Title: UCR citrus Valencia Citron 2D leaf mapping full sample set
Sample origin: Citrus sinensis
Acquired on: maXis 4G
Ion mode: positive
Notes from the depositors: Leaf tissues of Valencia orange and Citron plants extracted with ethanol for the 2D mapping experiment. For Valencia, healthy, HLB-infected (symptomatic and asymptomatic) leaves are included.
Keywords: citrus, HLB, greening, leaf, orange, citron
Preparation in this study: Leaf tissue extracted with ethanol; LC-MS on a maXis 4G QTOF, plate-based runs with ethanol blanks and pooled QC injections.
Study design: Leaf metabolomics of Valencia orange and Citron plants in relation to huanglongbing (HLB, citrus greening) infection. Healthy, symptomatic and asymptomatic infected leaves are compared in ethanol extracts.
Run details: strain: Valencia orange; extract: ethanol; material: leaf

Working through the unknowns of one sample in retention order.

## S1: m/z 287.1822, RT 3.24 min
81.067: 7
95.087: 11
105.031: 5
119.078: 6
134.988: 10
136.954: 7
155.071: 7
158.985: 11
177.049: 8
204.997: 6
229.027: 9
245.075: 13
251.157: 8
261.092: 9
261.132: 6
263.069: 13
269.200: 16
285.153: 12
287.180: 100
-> Ion formula probably C13H28NaO5+. Another ion of the same compound would help confirm this.

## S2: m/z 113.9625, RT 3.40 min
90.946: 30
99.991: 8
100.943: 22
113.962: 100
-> Likely iron adduct ion: FeC2H4NO+. This scan alone may not settle the call.

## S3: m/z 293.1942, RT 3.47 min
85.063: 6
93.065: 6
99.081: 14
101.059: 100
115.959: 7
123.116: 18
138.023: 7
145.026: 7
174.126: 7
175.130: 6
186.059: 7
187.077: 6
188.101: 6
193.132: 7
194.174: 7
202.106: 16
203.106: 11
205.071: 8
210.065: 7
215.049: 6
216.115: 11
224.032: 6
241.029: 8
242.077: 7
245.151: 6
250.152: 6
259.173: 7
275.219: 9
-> Ranked ion formulas (unconfirmed): C14H29O6+ 0.12. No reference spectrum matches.

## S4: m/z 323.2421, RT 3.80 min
95.081: 11
99.078: 14
117.090: 100 = C6H13O2+
131.106: 39 = C7H15O2+
157.110: 12
175.132: 50 = C9H19O3+
212.952: 11
233.171: 16
236.131: 12
237.069: 12
247.079: 14
247.118: 9
260.106: 7
263.093: 7
267.063: 5
267.088: 6
282.932: 9
321.177: 16
321.215: 5
-> Ion formula probably C16H35O6+.
Chance of each structure for C16H34O6 [M+H]+: COC(C)COC(C)COC(C)COC(C)COC(C)CO: 5%; CCC(O)COCC(C)OCC(C)OCC(C)OCC(C)O: 3%; COCC(C)OCC(C)OCC(C)OCC(C)OCC(C)O: 3%; something else: 89%

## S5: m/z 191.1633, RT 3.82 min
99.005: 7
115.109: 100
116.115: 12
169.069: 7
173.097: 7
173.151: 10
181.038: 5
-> The ion is C10H23O3+. This scan alone may not settle the call. Much of the strong signal is not assigned to this ion.

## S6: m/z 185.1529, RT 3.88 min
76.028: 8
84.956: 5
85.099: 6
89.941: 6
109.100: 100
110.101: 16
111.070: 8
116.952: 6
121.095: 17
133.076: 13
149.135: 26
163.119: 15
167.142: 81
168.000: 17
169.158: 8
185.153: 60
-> Losses from the precursor: H2O to 167.142. Ranked ion formulas (unconfirmed): C11H21O2+ 0.90. Top candidate: [M+H]+ of C11H20O2. If C11H21O2+: peaks explained: 167.142 C11H19O+, 109.100 C8H13+. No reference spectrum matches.

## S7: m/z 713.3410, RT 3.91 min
159.091: 21 = C10H11N2+
195.110: 3
196.121: 4
205.095: 5
210.119: 3 = C5H16N5O4+
219.109: 3
234.131: 3
243.115: 3
257.151: 3
276.200: 5
306.158: 4 = C19H20N3O+
314.159: 3
346.159: 3
349.240: 5 = C22H29N4+
351.247: 3
353.203: 3
376.145: 3 = C25H18N3O+
381.193: 4
382.066: 4
417.188: 3
426.975: 3
430.211: 3 = C26H28N3O3+
443.202: 3
500.271: 4
517.267: 4
566.293: 3
570.312: 3
583.299: 3
614.321: 3
642.309: 8
643.292: 3 = C33H39N8O6+ (C4H6O lost)
685.347: 15 = C36H45N8O6+ (CO lost)
686.335: 5
687.343: 3
708.566: 3
713.339: 100 = precursor
-> Likely formula C37H44N8O7 ([M+H]+, ion C37H45N8O7+). Class: Carboxylic acids and derivatives. This scan alone may not settle the call.
Chance of each structure for C37H44N8O7 [M+H]+: CC1NC(=O)CNC(=O)CNC(=O)C(Cc2ccccc2)NC(=O)C(Cc2c[nH]c3ccccc23)NC(=O)C2CCCN2C(=O)C2CCCN2C1=O (in silico): 17%; something else: 83%

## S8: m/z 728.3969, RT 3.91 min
124.075: 12 = C7H10NO+
126.055: 10 = C6H8NO2+
136.078: 9
177.055: 10 = C10H9O3+
185.029: 18
188.105: 10
198.071: 9 = C4H12N3O6+
222.099: 15 = C9H12N5O2+
242.114: 10
249.076: 11
270.988: 10
273.078: 9
284.145: 14
307.197: 11 = C12H27N4O5+
339.167: 15
377.183: 10
405.157: 13
406.176: 12 = C23H24N3O4+
474.236: 20
482.137: 11
490.270: 14
502.237: 21 = C23H32N7O6+
511.282: 15
518.259: 10
542.322: 12
587.321: 18
597.035: 10
615.275: 12 = C29H39N6O9+
615.312: 33
632.646: 15
636.080: 11
700.404: 31 = C35H54N7O8+ (CO lost)
701.414: 13
713.337: 36
725.928: 12
728.392: 100 = precursor
-> Ion formula probably C36H54N7O9+.
Chance of each structure for C36H53N7O9 [M+H]+: CC(C)CC1NC(=O)C(Cc2ccc(O)cc2)NC(=O)CNC(=O)C(CO)NC(=O)C2CCCN2C(=O)C2CCCN2C(=O)C(CC(C)C)NC1=O: 20%; Citrusin III, CC(C)CC1NC(=O)C2CCCN2C(=O)C(CO)NC(=O)CNC(=O)C(Cc2ccc(O)cc2)NC(=O)C2CCCN2C(=O)C(CC(C)C)NC1=O: 8%; something else: 72%

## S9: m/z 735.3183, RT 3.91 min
147.102: 6 = C7H15O3+
181.151: 10
184.955: 7
206.068: 7
248.128: 6 = C14H18NO3+
326.121: 7
343.239: 9
363.098: 7
364.162: 7
376.143: 20
376.345: 7
377.139: 6
377.153: 8
379.165: 8
382.186: 7
394.157: 7
474.472: 6
479.202: 6
482.181: 7
503.011: 7
523.250: 11
533.765: 7
554.086: 8
559.250: 8
560.848: 7
563.814: 6
596.881: 9
674.986: 6
707.334: 20
708.342: 9
715.343: 7
716.359: 10
731.363: 10
732.350: 10
733.341: 6
735.320: 100 = precursor
-> Ion formula probably C37H44N8NaO7+. Another ion of the same compound would help confirm this.

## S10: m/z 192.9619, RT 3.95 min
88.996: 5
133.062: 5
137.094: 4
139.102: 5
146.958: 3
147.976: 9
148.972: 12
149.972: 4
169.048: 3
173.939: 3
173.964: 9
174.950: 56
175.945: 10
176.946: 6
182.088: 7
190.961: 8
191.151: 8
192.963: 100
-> Likely inorganic or metal-containing ion. This scan alone may not settle the call.

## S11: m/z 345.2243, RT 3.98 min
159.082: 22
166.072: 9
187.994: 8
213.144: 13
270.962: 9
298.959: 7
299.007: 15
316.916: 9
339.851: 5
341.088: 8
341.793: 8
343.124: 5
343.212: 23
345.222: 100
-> Ion formula probably C16H34NaO6+. Another ion of the same compound would help confirm this.

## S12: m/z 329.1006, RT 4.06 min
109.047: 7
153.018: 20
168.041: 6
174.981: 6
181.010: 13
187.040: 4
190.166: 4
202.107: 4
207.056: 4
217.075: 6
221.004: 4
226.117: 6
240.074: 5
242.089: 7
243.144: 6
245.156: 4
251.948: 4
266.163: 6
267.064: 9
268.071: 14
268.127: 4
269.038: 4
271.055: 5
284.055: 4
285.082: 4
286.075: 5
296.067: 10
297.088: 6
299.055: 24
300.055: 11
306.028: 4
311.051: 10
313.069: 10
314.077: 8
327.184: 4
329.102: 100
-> Likely formula C18H16O6 ([M+H]+, ion C18H17O6+).

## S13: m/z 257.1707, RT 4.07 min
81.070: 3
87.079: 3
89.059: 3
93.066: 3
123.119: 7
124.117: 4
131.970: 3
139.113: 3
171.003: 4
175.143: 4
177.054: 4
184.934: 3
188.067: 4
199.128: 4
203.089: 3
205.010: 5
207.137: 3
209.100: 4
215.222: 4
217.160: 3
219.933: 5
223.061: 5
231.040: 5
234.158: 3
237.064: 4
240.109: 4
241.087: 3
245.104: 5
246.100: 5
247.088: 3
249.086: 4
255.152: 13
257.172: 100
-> Small ions: 139.113 C9H15O+, 89.059 C4H9O2+. Possible markers: 89.059 (polyethylene glycol unit). Formula: undetermined. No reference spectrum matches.

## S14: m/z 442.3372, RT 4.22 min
115.077: 3
116.984: 2
117.090: 72 = C6H13O2+
118.093: 5
135.104: 7
158.128: 5
168.094: 3
175.132: 53 = C9H19O3+
175.181: 2
193.143: 5 = C9H21O4+
228.060: 3
233.176: 12 = C12H25O4+
246.132: 4
247.070: 4
250.078: 3
251.182: 8
259.141: 5
261.071: 3
285.130: 2
291.205: 4
309.223: 7
331.204: 4
348.854: 3
349.224: 3
394.016: 3
421.084: 3
425.311: 100 = C21H45O8+ (NH3 lost)
426.310: 25
427.330: 4
442.338: 19 = precursor
-> [M+NH4]+ of C21H44O8; a weak lead is PPG (7), CC(O)COC(C)COC(C)COC(C)COC(C)COC(C)COC(C)CO or something close to it. Class: Organooxygen compounds.
Chance of each structure for C21H44O8 [M+NH4]+: PPG (7), CC(O)COC(C)COC(C)COC(C)COC(C)COC(C)COC(C)CO: 23%; OCCCOCCCOCCCOCCCOCCCOCCCOCCCO: 10%; CC(O)COCC(C)OCC(C)OCC(C)OCC(C)OCC(C)OCC(C)O: 5%; something else: 62%

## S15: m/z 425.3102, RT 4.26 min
99.079: 3
115.073: 3
117.089: 100 = C6H13O2+
118.093: 10
135.099: 5
175.131: 42 = C9H19O3+
176.135: 4
177.136: 2
233.174: 16 = C12H25O4+
234.177: 4
234.203: 2
251.185: 4 = C12H27O5+
291.214: 6 = C15H31O5+
309.225: 3
425.312: 34 = precursor
-> Tentatively PPG (7), CC(O)COC(C)COC(C)COC(C)COC(C)COC(C)COC(C)CO (C21H44O8, [M+H]+). Class: Organooxygen compounds.
Chance of each structure for C21H44O8 [M+H]+: PPG (7), CC(O)COC(C)COC(C)COC(C)COC(C)COC(C)COC(C)CO: 66%; CC(O)COCC(C)OCC(C)OCC(C)OCC(C)OCC(C)OCC(C)O: 7%; OCCCOCCCOCCCOCCCOCCCOCCCOCCCO: 6%; something else: 21%

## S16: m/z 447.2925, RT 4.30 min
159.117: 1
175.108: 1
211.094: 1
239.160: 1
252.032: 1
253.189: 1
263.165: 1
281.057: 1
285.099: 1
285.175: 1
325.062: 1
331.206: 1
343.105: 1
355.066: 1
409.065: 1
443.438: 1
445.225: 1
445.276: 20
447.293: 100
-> Ion formula probably C21H44NaO8+. Another ion of the same compound would help confirm this.
